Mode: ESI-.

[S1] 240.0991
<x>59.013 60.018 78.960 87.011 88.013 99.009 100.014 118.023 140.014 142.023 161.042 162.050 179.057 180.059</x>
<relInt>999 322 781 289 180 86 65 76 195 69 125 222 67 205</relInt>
Low-mass fragments fit 99.009 C4H3O3-, 59.013 C2H3O2-. Eluted at 6.4 min.

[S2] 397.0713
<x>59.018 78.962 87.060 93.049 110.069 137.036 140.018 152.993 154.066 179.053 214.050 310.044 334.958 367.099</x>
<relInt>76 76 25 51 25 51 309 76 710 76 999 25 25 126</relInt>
Ranked ion formulas (unconfirmed): C16H17N2O8S- (score 0.59, explains 72%). The first would be C16H18N2O8S as [M-H]-. If C16H17N2O8S-: assigned ions: 214.050 C12H8NO3-, 179.053 C10H11OS-, 154.066 C11H8N-, 140.018 C6H6NOS-, 137.036 C6H5N2O2-, 93.049 C2H9N2S-. The spectrum may be mixed. Eluted at 6.4 min.

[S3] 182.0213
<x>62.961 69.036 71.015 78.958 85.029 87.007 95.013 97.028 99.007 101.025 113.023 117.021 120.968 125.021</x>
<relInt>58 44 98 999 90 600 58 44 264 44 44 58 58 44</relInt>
C4H9NO5P-; most likely C4H10NO5P as [M-H]-. No structure assigned. A better scan would help confirm this. (p = 0.91). Eluted at 6.4 min.
Ranked candidates for C4H10NO5P [M-H]-: 2-aminoethyl 2-oxoethyl hydrogen phosphate, NCCOP(=O)(O)OCC=O, p=0.39; CC(=O)OP(=O)(O)OCCN (in silico), p=0.08; none of these, p=0.53
Annotated peaks: 69.036: C4H5O- (H4NO4P lost); 71.015: C3H3O2- (CH6NO3P lost); 78.958: O3P- (C4H9NO2 lost); 85.029: C4H5O2- (H4NO3P lost)

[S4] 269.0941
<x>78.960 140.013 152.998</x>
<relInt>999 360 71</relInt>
Tentative composition C13H18O4P-. (p = 0.66) The spectrum may be mixed. Eluted at 6.4 min.
Annotated peaks: 78.960: O3P- (C13H18O lost)

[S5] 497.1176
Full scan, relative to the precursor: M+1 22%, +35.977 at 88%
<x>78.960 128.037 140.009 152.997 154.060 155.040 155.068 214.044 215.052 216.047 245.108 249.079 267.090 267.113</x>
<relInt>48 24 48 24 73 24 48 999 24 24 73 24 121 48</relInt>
Not annotated. Eluted at 6.4 min.

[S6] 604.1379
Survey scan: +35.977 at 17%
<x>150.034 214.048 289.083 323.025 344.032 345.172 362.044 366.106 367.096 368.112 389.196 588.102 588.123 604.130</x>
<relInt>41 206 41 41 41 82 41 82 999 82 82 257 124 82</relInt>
Ranked ion formulas (unconfirmed): C31H27NO10P- (score 0.11, explains 83%). Eluted at 6.4 min.

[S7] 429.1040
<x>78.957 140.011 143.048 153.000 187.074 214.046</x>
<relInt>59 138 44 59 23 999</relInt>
Tentative composition C10H27N2O12P2-. (p = 0.78). Eluted at 6.4 min.
Annotated peaks: 140.011: C2H7NO4P-; 143.048: C3H12O4P-

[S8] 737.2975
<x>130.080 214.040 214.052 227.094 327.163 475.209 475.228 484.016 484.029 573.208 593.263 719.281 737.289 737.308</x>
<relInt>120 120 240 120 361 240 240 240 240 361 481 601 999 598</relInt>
Ranked ion formulas (unconfirmed): C39H49N2O8S2- (score 0.29, explains 88%). Eluted at 6.4 min.

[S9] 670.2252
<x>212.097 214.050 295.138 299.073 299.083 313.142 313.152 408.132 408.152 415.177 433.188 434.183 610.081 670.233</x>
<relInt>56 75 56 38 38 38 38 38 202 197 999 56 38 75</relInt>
Ranked ion formulas (unconfirmed): C30H41NO14P- (score 0.23, explains 76%). Eluted at 6.5 min.

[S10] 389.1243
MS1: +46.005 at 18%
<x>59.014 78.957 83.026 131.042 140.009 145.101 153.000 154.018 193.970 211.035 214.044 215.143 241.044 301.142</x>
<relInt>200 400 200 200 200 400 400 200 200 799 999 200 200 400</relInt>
Low-mass fragments fit 83.026 C3H3N2O-, 59.014 C2H3O2-. Eluted at 6.5 min.

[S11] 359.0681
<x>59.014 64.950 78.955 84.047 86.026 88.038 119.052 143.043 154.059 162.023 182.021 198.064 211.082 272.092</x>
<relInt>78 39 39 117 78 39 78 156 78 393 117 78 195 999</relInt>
Tentative composition C11H14F3N2O8-. Another ion of the same compound would help confirm this. Some main peaks are unassigned, so the spectrum may be mixed. Eluted at 6.5 min.

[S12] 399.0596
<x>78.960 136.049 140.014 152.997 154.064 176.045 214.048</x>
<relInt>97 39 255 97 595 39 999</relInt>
Ranked ion formulas (unconfirmed): C16H16ClN2O8- (score 0.12, explains 90%). The spectrum may be mixed. Eluted at 6.5 min.

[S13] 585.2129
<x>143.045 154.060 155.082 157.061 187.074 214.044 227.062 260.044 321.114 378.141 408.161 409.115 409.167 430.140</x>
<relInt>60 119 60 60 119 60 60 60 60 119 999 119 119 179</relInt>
Ranked ion formulas (unconfirmed): C22H37N2O16- (score 0.17, explains 92%). Low-mass fragments fit 143.045 C5H7N2O3-. Eluted at 6.5 min.

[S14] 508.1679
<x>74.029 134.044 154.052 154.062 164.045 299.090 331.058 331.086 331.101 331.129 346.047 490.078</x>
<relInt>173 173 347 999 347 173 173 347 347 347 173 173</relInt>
Unknown. Eluted at 6.5 min.

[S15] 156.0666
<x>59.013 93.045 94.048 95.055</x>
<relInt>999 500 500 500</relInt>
Tentative composition C7H10NO3-. The spectrum may be mixed. Eluted at 6.5 min.

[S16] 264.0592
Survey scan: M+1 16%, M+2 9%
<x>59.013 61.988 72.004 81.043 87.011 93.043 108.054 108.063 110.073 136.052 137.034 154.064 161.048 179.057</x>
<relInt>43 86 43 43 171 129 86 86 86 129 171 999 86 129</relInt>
Tentative composition C9H9F3N3O3-. A better scan would help confirm this. Eluted at 6.5 min.

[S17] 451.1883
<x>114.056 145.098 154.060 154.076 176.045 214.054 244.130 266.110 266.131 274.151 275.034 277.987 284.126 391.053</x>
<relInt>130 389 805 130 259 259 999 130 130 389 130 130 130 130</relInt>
Ranked ion formulas (unconfirmed): C25H27N2O6- (score 0.10, explains 90%); C22H31N2O6S- (score 0.08, explains 95%). Low-mass fragments fit 145.098 C6H13N2O2-, 114.056 C5H8NO2-. Eluted at 6.6 min.

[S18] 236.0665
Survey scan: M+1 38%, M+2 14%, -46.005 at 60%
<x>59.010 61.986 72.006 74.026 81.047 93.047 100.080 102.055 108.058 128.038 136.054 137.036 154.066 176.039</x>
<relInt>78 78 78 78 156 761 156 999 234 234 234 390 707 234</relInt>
Low-mass fragments fit 102.055 C4H8NO2-, 81.047 C4H5N2-. Eluted at 6.6 min.

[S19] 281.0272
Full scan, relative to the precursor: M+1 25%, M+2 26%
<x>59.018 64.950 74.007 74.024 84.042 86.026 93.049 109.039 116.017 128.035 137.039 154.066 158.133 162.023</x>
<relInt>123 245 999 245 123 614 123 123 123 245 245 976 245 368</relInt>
Low-mass fragments fit 128.035 C5H6NO3-, 86.026 C3H4NO2-, 74.024 C2H4NO2-. Often a marker: 74.024 (glycinate); isomers are possible. Eluted at 6.6 min.

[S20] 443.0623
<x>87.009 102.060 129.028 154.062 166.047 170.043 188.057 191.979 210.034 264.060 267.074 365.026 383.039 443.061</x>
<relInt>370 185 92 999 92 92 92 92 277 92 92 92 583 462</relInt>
Neutral losses: C2H4O2 to 383.039. Low-mass fragments fit 87.009 C3H3O3-. Eluted at 6.6 min.

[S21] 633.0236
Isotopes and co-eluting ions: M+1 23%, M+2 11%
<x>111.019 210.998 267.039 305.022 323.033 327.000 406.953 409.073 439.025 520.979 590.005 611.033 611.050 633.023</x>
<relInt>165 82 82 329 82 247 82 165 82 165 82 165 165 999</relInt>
[M+Na-2H]- of C18H22N4O16P2; best candidate, uncertain: O=c1ccn(C2OC3COP(=O)(O)OC4C(COP(=O)(O)OC3C2O)OC(n2ccc(=O)[nH]c2=O)C4O)c(=O)[nH]1. Another ion of the same compound would help confirm this. (p = 0.54). Eluted at 6.6 min.

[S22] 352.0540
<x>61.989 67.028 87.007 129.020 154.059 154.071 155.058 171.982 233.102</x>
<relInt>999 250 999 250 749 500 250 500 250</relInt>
Ranked ion formulas (unconfirmed): C10H15N3O9P- (score 0.25, explains 92%). Low-mass fragments fit 87.007 C3H3O3-. Eluted at 6.6 min.

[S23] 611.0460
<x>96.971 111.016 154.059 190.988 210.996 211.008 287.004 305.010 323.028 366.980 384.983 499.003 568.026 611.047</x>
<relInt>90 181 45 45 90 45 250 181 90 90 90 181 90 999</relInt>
[M-H]- of C18H22N4O16P2; best candidate, uncertain: O=c1ccn(C2OC3COP(=O)(O)OC4C(COP(=O)(O)OC3C2O)OC(n2ccc(=O)[nH]c2=O)C4O)c(=O)[nH]1. A better scan would help confirm this. (p = 0.60). Eluted at 6.6 min.
Ranked candidates for C18H22N4O16P2 [M-H]-: O=c1ccn(C2OC3COP(=O)(O)OC4C(COP(=O)(O)OC3C2O)OC(n2ccc(=O)[nH]c2=O)C4O)c(=O)[nH]1, p=0.60; none of these, p=0.40

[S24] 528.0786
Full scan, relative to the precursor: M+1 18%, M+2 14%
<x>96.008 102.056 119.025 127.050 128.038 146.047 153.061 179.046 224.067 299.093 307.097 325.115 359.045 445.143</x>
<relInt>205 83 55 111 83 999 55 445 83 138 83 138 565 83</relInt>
Low-mass fragments fit 102.056 C4H8NO2-. Eluted at 6.6 min.

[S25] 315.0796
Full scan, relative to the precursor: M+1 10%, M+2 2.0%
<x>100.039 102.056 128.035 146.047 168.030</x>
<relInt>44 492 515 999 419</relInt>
Ranked ion formulas (unconfirmed): C16H12FN2O4- (score 0.67, explains 100%). The first would be C16H13FN2O4 as [M-H]-. If C16H12FN2O4-: fragment formulas: 168.030 C7H6NO4-, 100.039 C4H6NO2-. Eluted at 6.6 min.

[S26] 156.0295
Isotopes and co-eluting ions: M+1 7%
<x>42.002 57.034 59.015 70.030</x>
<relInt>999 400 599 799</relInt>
C6H6NO4-; most likely C6H7NO4 as [M-H]-. No structure assigned. Some main peaks are unassigned, so the spectrum may be mixed. Eluted at 6.7 min.

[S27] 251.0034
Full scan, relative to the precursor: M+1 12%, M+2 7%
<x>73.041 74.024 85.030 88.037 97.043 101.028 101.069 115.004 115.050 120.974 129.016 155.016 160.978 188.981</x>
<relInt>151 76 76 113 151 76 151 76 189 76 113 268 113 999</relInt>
Low-mass fragments fit 115.004 C4H3O4-. Eluted at 6.7 min.

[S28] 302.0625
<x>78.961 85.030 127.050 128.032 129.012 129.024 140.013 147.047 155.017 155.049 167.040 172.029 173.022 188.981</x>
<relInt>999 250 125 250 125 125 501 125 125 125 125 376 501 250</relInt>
Low-mass fragments fit 85.030 C4H5O2-. Eluted at 6.7 min.

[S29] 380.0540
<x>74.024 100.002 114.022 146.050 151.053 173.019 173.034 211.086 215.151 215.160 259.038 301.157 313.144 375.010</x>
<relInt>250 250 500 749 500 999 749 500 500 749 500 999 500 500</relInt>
Low-mass fragments fit 100.002 C3H2NO3-, 74.024 C2H4NO2-. Often a marker: 74.024 (glycinate); isomers are possible. Eluted at 6.7 min.

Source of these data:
Species: Homo sapiens
Acquired on: ABI Sciex 6600 TripleTOF
Preparation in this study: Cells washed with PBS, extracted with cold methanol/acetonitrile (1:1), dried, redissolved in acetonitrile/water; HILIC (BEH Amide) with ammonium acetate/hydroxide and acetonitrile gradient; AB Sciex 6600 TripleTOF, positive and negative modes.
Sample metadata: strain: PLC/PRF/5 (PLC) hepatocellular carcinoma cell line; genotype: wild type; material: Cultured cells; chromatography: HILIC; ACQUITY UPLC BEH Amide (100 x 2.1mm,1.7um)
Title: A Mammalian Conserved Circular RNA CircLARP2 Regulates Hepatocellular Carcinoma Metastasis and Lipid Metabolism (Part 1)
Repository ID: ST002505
